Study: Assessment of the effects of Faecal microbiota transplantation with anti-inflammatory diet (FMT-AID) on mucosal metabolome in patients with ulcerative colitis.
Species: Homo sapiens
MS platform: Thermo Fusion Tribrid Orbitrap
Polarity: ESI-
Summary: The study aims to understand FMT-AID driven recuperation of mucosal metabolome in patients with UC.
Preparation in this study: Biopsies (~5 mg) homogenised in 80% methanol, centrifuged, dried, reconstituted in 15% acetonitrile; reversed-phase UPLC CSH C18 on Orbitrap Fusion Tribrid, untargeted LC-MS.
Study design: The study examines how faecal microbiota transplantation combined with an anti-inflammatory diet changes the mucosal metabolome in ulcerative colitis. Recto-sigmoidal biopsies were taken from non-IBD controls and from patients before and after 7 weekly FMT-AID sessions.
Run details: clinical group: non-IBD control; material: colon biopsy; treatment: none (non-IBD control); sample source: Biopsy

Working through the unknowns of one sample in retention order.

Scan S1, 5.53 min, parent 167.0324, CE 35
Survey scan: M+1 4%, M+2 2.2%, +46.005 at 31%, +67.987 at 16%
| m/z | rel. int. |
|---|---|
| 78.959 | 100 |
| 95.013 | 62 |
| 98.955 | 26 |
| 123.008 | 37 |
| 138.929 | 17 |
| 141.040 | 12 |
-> Ion formula probably C6H8NaO4-. This ion alone may not settle the call. Some main peaks are unassigned, so the spectrum may be mixed.

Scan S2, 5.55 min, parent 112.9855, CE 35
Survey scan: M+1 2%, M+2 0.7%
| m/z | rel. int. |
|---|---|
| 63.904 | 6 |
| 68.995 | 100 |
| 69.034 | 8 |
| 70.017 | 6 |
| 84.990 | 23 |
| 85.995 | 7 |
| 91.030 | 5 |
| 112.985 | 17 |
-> [M-H]- of C2HF3O2, probably Trifluoroacetic acid, O=C(O)C(F)(F)F. (p = 0.80).
Possible structures for C2HF3O2 [M-H]- (probability): Trifluoroacetic acid, O=C(O)C(F)(F)F 0.80; something else 0.20
Peak assignments: m/z 68.995 CF3- (loss of CO2); m/z 84.990 CF3O- (loss of CO); m/z 112.985 C2F3O2- precursor

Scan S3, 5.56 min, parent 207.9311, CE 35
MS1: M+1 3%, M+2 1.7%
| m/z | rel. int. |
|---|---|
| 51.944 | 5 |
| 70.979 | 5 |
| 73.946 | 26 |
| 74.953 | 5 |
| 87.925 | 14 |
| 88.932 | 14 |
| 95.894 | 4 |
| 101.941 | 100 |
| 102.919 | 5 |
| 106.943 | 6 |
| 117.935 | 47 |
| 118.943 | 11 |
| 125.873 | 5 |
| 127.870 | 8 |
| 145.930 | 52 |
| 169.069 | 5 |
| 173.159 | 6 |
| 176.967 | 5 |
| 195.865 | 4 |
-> Reads as inorganic or metal-containing ion. (p = 0.80)
